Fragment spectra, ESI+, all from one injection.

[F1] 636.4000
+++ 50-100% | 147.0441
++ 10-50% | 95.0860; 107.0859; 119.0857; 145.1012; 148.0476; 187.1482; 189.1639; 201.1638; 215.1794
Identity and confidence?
Ion C39H55O7+, likely [M+H]+ of C39H54O7; structure open. The selected precursor is its M+1 isotope peak. RT = 334 s

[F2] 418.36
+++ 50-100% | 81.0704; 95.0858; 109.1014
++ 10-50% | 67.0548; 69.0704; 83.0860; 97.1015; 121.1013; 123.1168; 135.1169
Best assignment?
Ion formula probably C24H49O5+. The selected precursor is its M+1 isotope peak. RT = 326 s

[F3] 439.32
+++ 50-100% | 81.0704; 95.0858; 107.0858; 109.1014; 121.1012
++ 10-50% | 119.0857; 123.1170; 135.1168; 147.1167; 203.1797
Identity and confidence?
Small ions: 123.1170 C9H15+, 119.0857 C9H11+, 109.1014 C8H13+, 107.0858 C8H11+, 95.0858 C7H11+, 81.0704 C6H9+. RT = 339 s

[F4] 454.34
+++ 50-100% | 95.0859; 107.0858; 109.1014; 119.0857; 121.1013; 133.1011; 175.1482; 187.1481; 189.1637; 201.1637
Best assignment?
Composition C30H45O3+; not identified further. The selected precursor is its M+1 isotope peak. RT = 324 s

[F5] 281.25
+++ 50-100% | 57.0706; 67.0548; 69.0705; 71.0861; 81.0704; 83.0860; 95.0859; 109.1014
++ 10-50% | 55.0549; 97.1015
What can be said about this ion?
Small ions: 81.0704 C6H9+, 71.0861 C5H11+, 69.0705 C5H9+, 67.0548 C5H7+, 57.0706 C4H9+, 55.0549 C4H7+. RT = 322 s

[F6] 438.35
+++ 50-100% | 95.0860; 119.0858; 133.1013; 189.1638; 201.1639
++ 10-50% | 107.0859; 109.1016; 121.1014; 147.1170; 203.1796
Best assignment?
Small ions: 119.0858 C9H11+, 109.1016 C8H13+, 107.0859 C8H11+, 95.0860 C7H11+. RT = 344 s

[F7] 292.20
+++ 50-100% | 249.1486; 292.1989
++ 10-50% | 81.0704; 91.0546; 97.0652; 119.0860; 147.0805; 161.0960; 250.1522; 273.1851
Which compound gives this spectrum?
Composition C18H27O3+; not identified further. The selected precursor is its M+1 isotope peak. RT = 343 s

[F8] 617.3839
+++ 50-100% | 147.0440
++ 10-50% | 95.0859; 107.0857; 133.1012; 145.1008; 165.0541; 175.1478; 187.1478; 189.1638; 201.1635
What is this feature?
Small ions: 107.0857 C8H11+, 95.0859 C7H11+. RT = 345 s

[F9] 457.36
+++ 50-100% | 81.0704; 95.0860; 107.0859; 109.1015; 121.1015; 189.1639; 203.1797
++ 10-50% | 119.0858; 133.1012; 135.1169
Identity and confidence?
Small ions: 119.0858 C9H11+, 109.1015 C8H13+, 107.0859 C8H11+, 95.0860 C7H11+, 81.0704 C6H9+. RT = 338 s

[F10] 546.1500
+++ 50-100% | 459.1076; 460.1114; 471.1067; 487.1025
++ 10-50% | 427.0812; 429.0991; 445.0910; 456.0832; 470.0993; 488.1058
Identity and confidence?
Ion formula probably C30H25O10+. The selected precursor is its M+1 isotope peak. RT = 328 s

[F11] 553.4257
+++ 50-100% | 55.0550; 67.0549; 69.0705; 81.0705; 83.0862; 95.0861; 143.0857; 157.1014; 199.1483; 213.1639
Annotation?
Small ions: 157.1014 C12H13+, 143.0857 C11H11+, 95.0861 C7H11+, 83.0862 C6H11+, 81.0705 C6H9+, 69.0705 C5H9+, 67.0549 C5H7+. RT = 327 s

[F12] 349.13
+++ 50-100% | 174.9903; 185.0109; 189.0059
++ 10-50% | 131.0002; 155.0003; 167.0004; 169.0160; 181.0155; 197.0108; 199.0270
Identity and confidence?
Not annotated. RT = 316 s

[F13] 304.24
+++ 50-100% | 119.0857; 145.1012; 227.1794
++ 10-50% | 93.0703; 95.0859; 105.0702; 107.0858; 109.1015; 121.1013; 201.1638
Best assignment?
Small ions: 119.0857 C9H11+, 109.1015 C8H13+, 107.0858 C8H11+, 105.0702 C8H9+, 95.0859 C7H11+, 93.0703 C7H9+. RT = 326 s

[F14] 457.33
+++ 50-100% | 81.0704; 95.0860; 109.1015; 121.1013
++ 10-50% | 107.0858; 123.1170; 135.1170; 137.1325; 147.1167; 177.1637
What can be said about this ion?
Small ions: 137.1325 C10H17+, 123.1170 C9H15+, 109.1015 C8H13+, 107.0858 C8H11+, 95.0860 C7H11+, 81.0704 C6H9+. RT = 341 s

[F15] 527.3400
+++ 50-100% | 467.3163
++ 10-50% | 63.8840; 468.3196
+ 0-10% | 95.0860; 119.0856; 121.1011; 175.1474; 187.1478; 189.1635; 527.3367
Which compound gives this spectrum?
Small ions: 95.0860 C7H11+. RT = 344 s

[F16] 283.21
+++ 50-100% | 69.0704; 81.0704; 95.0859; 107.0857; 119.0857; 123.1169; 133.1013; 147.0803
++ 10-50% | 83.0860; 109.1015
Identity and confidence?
Small ions: 123.1169 C9H15+, 109.1015 C8H13+, 107.0857 C8H11+, 95.0859 C7H11+, 83.0860 C6H11+, 81.0704 C6H9+, 69.0704 C5H9+. RT = 323 s

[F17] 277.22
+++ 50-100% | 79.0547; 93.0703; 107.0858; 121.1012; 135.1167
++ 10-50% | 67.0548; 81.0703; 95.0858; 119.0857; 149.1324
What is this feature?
Small ions: 67.0548 C5H7+. RT = 318 s

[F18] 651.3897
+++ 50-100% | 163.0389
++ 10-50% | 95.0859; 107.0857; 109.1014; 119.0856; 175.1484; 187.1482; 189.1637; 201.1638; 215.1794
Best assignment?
Small ions: 119.0856 C9H11+, 109.1014 C8H13+, 107.0857 C8H11+, 95.0859 C7H11+. RT = 314 s

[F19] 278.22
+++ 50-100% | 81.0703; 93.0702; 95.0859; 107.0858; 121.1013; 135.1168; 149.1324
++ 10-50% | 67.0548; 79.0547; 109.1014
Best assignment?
Ion formula probably C18H29O2+. The selected precursor is its M+1 isotope peak. RT = 327 s

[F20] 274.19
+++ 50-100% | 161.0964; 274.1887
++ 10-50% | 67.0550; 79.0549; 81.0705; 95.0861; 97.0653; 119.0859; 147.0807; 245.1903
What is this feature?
Small ions: 119.0859 C9H11+, 97.0653 C6H9O+, 95.0861 C7H11+, 81.0705 C6H9+, 79.0549 C6H7+. RT = 343 s

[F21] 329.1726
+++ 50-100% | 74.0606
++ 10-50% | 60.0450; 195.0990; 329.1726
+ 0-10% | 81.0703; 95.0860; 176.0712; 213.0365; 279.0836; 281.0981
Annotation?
Small ions: 74.0606 C3H8NO+, 60.0450 C2H6NO+. RT = 315 s

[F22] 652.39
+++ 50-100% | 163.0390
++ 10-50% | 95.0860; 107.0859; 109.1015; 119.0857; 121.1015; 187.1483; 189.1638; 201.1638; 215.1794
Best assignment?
Ion formula probably C39H55O8+. The selected precursor is its M+1 isotope peak. RT = 315 s

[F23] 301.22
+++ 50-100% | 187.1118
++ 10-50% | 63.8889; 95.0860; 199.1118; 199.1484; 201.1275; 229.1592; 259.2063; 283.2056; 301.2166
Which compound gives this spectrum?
Small ions: 95.0860 C7H11+. RT = 334 s

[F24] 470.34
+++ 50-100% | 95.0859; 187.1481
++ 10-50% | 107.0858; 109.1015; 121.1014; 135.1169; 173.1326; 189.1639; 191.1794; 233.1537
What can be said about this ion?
Small ions: 173.1326 C13H17+, 109.1015 C8H13+, 107.0858 C8H11+, 95.0859 C7H11+. RT = 339 s

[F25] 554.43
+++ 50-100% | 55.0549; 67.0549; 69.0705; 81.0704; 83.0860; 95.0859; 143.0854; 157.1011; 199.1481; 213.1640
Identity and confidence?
Small ions: 157.1011 C12H13+, 143.0854 C11H11+, 95.0859 C7H11+, 83.0860 C6H11+, 81.0704 C6H9+, 69.0705 C5H9+, 67.0549 C5H7+, 55.0549 C4H7+. RT = 328 s

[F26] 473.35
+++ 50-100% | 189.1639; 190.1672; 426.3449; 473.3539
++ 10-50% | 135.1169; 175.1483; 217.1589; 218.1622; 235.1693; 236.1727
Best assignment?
No annotation. RT = 344 s

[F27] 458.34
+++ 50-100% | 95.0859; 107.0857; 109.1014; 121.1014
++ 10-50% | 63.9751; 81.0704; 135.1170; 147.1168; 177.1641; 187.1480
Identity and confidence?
Small ions: 109.1014 C8H13+, 107.0857 C8H11+, 95.0859 C7H11+, 81.0704 C6H9+. RT = 341 s

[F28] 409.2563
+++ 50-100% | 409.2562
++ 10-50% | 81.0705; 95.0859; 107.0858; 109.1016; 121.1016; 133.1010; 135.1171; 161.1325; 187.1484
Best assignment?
Small ions: 161.1325 C12H17+, 109.1016 C8H13+, 107.0858 C8H11+, 95.0859 C7H11+, 81.0705 C6H9+. RT = 313 s

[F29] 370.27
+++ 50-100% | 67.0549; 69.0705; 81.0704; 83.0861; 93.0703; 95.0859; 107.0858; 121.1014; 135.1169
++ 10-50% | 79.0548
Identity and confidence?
Small ions: 107.0858 C8H11+, 95.0859 C7H11+, 93.0703 C7H9+, 83.0861 C6H11+, 81.0704 C6H9+, 79.0548 C6H7+, 69.0705 C5H9+, 67.0549 C5H7+. RT = 313 s

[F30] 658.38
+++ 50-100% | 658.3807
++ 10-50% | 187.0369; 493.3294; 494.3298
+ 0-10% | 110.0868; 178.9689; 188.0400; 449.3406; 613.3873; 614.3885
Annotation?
Ion C39H54NaO7+, likely [M+Na]+ of C39H54O7; structure open. The selected precursor is its M+1 isotope peak. RT = 332 s

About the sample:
Species: Euphorbiaceae
Mass spectrometer: Q-Exactive Plus
Preparation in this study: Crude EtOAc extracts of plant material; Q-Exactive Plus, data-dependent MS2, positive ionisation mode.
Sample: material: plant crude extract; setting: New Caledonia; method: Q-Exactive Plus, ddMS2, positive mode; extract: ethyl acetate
Project: New Caledonian Euphorbiaceae part1
